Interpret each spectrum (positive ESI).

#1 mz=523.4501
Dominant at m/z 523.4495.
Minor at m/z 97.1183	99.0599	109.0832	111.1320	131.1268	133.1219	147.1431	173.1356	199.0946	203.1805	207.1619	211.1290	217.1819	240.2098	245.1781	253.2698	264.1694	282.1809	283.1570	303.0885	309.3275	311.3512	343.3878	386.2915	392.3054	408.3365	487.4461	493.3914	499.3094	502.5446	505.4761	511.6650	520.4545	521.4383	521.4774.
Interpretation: Neutral losses: C6H12O6 to 343.3878. Low-mass fragments fit 133.1219 C7H17O2+. No formula scored well. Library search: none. RT 8.1 min.

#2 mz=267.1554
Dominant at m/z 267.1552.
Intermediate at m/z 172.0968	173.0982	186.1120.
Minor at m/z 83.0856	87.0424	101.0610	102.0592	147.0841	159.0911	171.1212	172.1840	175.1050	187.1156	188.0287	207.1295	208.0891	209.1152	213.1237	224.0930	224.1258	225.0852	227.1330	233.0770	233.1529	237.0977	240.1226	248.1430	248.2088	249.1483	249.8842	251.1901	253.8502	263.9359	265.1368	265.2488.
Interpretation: Low-mass fragments fit 83.0856 C6H11+. No formula scored well. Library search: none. RT 9.5 min.

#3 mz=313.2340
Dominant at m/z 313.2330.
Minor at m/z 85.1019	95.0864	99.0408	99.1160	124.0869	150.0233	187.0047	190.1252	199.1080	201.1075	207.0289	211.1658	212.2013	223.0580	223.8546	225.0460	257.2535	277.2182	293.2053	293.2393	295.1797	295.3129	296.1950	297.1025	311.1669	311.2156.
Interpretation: Low-mass fragments fit 99.1160 C7H15+, 95.0864 C7H11+, 85.1019 C6H13+. No formula scored well. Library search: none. RT 9.0 min.

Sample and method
Listed for the study as a whole: Homo sapiens, environmental samples
MS platform: maXis
Preparation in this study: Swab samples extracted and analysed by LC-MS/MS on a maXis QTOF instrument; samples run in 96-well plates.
Material: house floor surface
Project: Amazon skin and environmental samples
Accession: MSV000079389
